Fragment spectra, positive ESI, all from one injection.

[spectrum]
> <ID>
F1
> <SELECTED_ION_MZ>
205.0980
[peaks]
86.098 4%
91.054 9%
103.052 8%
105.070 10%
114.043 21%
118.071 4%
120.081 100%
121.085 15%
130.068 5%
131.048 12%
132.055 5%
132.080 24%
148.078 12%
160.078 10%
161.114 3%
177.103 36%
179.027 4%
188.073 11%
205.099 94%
Precursor loses CO to 177.103. [M+H]+ of C11H12N2O2; a weak lead is O=C1CNC(=O)C(Cc2ccccc2)N1 or something close to it. Class: Carboxylic acids and derivatives. (p = 0.55). It comes off at 86 s.
Ranked candidates for C11H12N2O2 [M+H]+: O=C1CNC(=O)C(Cc2ccccc2)N1 0.55; other 0.45

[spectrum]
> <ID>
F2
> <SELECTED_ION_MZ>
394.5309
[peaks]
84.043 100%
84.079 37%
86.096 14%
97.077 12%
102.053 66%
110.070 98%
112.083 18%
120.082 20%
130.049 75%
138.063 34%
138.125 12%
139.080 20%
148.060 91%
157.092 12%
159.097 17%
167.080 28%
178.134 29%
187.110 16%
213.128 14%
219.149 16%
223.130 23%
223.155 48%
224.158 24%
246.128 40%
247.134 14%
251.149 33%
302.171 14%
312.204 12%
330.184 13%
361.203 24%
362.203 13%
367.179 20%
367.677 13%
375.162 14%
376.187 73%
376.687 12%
By mass alone: 102.053 C4H8NO2+, 86.096 C5H12N+, 84.079 C5H10N+. It comes off at 94 s.

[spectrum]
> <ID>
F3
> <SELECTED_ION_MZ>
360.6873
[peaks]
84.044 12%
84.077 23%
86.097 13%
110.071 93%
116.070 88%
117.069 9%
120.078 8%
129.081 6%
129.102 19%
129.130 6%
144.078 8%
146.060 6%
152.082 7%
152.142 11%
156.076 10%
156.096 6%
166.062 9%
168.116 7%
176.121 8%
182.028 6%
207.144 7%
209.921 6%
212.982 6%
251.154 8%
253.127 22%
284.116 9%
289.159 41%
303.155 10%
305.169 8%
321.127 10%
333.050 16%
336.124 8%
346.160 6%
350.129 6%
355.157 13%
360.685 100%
By mass alone: 116.070 C5H10NO2+, 86.097 C5H12N+. It comes off at 94 s.

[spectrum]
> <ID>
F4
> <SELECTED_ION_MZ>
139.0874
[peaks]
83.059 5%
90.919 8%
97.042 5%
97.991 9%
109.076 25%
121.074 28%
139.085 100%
Precursor loses CH2O to 109.076. Tentative composition C7H11N2O+. (p = 0.56). It comes off at 85 s.
Ranked candidates for C7H10N2O [M+H]+: 3-(2-methyl-1H-imidazol-5-yl)prop-2-en-1-ol, Cc1ncc(C=CCO)[nH]1 0.20; 4,4a,5,8-tetrahydro-2H-pyrido[2,3-d][1,3]oxazine, C1=CNC2=NCOCC2C1 0.06; (3-amino-2-methyl-4-pyridinyl)methanol, Cc1nccc(CO)c1N 0.03; other 0.71

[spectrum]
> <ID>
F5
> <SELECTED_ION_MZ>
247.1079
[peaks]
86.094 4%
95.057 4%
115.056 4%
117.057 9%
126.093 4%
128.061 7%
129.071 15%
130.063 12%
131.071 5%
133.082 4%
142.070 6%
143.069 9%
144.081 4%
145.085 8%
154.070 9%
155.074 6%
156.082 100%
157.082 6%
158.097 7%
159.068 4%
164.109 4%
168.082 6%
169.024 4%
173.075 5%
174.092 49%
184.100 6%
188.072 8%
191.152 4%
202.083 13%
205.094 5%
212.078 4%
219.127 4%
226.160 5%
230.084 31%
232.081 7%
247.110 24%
Ion C13H15N2O3+, likely [M+H]+ of C13H14N2O3; structure open. This scan alone may not settle the call. (p = 0.88). It comes off at 88 s.
Ranked candidates for C13H14N2O3 [M+H]+: O=C(O)C1Cc2c([nH]c3ccccc23)C(CO)N1 0.34; 3-(3-acetylindol-3-yl)-2-aminopropanoic acid, CC(=O)C1(CC(N)C(=O)O)C=Nc2ccccc21 0.07; 2-amino-5-(1H-indol-3-yl)-4-oxopentanoic acid, NC(CC(=O)Cc1c[nH]c2ccccc12)C(=O)O 0.06; N-Acetyltryptophan, CC(=O)NC(Cc1c[nH]c2ccccc12)C(=O)O 0.05; other 0.48

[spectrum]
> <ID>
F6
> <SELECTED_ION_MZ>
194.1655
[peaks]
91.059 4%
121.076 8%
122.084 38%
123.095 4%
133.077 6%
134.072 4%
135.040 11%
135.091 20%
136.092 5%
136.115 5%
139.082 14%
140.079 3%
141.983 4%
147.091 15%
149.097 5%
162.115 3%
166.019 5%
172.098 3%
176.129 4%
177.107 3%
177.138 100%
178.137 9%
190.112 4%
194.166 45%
Precursor loses NH3 to 177.138, C3H9N to 135.091. Ion C11H20N3+, likely [M+H]+ of C11H19N3; structure open. This scan alone may not settle the call. (p = 0.87). It comes off at 90 s.

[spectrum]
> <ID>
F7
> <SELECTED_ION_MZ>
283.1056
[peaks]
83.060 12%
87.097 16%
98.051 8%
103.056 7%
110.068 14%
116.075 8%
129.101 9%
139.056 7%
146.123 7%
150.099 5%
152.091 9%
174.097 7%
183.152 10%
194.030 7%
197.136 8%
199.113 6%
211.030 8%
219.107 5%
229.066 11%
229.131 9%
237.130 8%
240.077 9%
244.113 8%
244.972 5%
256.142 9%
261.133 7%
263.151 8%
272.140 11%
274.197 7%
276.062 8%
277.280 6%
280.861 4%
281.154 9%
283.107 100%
Ion formula C14H16N2NaO3+; adduct and structure open. This ion alone may not settle the call. It comes off at 89 s.

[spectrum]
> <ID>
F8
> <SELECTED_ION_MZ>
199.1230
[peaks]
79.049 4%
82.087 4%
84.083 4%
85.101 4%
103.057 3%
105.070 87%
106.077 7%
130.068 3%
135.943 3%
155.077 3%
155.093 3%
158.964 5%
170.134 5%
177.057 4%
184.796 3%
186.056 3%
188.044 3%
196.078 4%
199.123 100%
Ion formula C13H15N2+; adduct and structure open. This scan alone may not settle the call. (p = 0.97). It comes off at 91 s.
Ranked candidates: 1-[(3-methylphenyl)methyl]pyridin-1-ium-2-amine, Cc1cccc(C[n+]2ccccc2N)c1 as [M]+ 0.40; 1-[(3-methylphenyl)methyl]pyridin-4-imine, Cc1cccc(Cn2ccc(=N)cc2)c1 as [M+H]+ 0.11; 1-[(2-methylphenyl)methyl]pyridin-4-imine, Cc1ccccc1Cn1ccc(=N)cc1 as [M+H]+ 0.07; other 0.42

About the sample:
Source given for the study: Escherichia coli
Acquired on: maXis 4G
Extract: solid-phase extraction, methanol eluate
Medium: tryptic soy broth
Material: culture supernatant
Study: AMG Bloom Attack
